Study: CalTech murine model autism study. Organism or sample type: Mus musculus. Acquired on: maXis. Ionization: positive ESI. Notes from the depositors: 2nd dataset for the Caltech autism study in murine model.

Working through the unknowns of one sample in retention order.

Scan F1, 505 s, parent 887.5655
{"ms2": {"117.068": 52, "119.087": 37, "184.074": 71, "191.181": 32, "203.192": 22, "283.017": 219, "285.222": 21, "287.234": 24, "323.216": 26, "341.307": 194, "342.312": 66, "360.272": 22, "361.267": 24, "623.510": 96, "624.506": 115, "625.520": 55, "626.521": 58, "627.433": 34, "627.489": [183, "C40H68O3P+"], "627.535": [999, "C41H71O4+"], "628.540": [573, "C41H72O4+•"], "628.921": 25, "629.546": 173, "630.561": 95, "631.575": 31, "884.525": 42, "885.550": 64}}
Likely the lipid PI 38:4 (C47H83O13P, [M+H]+). This scan alone may not settle the call. (p = 0.75)

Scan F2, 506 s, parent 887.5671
{"ms2": {"95.085": [48, "C7H11+"], "133.098": 27, "159.125": 20, "161.099": 38, "163.150": 29, "184.076": 24, "203.171": 27, "268.121": 27, "283.018": 167, "284.027": 24, "285.022": 29, "287.198": 27, "341.306": [199, "C21H41O3+"], "342.311": 42, "506.691": 21, "623.510": 82, "624.464": 36, "624.509": 57, "625.516": 37, "626.529": 39, "627.405": 40, "627.534": [999, "C41H71O4+"], "628.474": 27, "628.535": 364, "629.546": [240, "C41H73O4+"], "630.541": 57, "631.557": 24, "709.635": 23, "780.112": 21, "883.530": 33, "884.522": 26, "885.549": 81, "887.566": [20, "precursor"]}}
Tentatively the lipid PI 38:4 (C47H83O13P, [M+H]+). (p = 0.59)

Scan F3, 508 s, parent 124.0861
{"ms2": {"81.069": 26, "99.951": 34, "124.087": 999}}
Tentative composition C6H10N3+. This scan alone may not settle the call.

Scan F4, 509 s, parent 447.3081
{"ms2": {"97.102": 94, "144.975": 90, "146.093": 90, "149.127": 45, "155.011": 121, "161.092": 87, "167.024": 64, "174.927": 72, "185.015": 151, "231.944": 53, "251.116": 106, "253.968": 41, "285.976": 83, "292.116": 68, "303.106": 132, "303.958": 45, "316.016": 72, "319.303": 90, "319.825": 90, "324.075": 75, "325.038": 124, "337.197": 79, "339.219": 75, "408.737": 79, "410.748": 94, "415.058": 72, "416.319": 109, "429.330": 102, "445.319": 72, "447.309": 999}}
Ion formula C25H44NaO5+; adduct and structure open. Another ion of the same compound would help confirm this.

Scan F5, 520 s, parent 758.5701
{"ms2": {"124.999": 30, "184.073": [999, "C5H15NO4P+"], "185.076": 64, "758.570": [289, "precursor"]}}
Tentatively the lipid PC 34:2 (C42H80NO8P, [M+H]+). (p = 0.54)

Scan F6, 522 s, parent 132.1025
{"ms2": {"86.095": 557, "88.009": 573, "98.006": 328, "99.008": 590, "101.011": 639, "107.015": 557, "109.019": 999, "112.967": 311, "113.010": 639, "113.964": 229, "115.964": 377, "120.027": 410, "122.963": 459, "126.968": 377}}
Tentative composition C6H14NO2+. This scan alone may not settle the call. Much of the strong signal is not assigned to this ion.

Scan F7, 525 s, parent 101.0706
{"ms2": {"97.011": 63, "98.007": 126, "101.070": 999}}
Tentative composition C4H9N2O+.

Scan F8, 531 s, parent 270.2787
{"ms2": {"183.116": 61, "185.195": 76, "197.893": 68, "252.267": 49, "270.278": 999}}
Tentative composition C17H36NO+.

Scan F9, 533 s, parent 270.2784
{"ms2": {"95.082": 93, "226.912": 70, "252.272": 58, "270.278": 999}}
Tentative composition C17H36NO+.

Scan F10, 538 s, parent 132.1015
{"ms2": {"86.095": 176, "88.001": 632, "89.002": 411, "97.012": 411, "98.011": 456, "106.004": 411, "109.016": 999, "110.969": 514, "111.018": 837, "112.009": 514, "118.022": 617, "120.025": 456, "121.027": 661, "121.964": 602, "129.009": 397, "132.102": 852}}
Ion formula C6H14NO2+; adduct and structure open. Much of the strong signal is not assigned to this ion.

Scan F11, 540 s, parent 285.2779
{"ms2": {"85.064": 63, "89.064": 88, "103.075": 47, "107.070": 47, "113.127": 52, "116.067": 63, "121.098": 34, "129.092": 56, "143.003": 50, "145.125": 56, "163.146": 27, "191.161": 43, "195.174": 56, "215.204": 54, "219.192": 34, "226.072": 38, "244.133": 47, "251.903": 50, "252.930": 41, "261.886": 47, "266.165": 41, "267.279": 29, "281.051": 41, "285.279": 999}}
Tentative composition C18H37O2+.

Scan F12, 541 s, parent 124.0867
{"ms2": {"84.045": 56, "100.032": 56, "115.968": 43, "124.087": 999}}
Tentative composition C6H10N3+.

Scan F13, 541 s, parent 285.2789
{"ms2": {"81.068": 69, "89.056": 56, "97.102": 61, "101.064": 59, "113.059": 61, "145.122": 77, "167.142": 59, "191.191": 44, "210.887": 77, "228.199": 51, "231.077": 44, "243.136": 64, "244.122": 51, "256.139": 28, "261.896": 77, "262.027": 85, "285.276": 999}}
Tentative composition C18H37O2+. This scan alone may not settle the call.

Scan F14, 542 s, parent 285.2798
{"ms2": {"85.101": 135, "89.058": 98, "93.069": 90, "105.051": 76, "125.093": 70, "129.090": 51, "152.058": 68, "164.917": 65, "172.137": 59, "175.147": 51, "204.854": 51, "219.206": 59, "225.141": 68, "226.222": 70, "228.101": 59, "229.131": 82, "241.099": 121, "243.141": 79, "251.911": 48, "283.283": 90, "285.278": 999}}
Ion formula C18H37O2+; adduct and structure open. This scan alone may not settle the call.

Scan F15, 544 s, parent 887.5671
{"ms2": {"109.101": 26, "113.131": 28, "129.069": 32, "184.074": 100, "203.180": 28, "267.270": 30, "283.016": 97, "284.016": 25, "287.244": 20, "309.006": 21, "313.272": [43, "C19H37O3+"], "341.304": [208, "C21H41O3+"], "342.309": 55, "361.276": 69, "623.504": [73, "C34H71O9+"], "624.515": 63, "625.526": [72, "C38H74O4P+"], "626.508": 21, "627.464": 35, "627.534": [999, "C41H71O4+"], "628.460": 33, "628.538": 322, "629.546": [204, "C41H73O4+"], "630.558": 55, "883.528": 28, "885.550": 90}}
Tentatively the lipid PI 38:4 (C47H83O13P, [M+H]+). This scan alone may not settle the call. (p = 0.67)

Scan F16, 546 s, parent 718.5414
{"ms2": {"84.088": 31, "95.083": 34, "98.981": 30, "121.101": 39, "135.122": 31, "138.052": 29, "145.036": 34, "157.102": 42, "183.934": 31, "184.073": [999, "C5H15NO4P+"], "185.080": [80, "C9H13O4+"], "186.072": 37, "204.084": 88, "265.248": 43, "293.284": 30, "313.271": [71, "C19H37O3+"], "338.213": 37, "339.281": 47, "343.185": 29, "355.222": 29, "364.158": 34, "407.148": 75, "411.262": 42, "454.297": 31, "532.513": 58, "575.518": 35, "577.519": [826, "C37H69O4+"], "578.517": 266, "579.491": [45, "C36H68O3P+"], "579.530": [117, "C37H71O4+"], "580.538": 42, "641.199": 34, "675.269": 271, "676.277": 105, "686.928": 34, "718.544": 335}}
Tentative composition C39H77NO8P+. This scan alone may not settle the call. (p = 0.66)
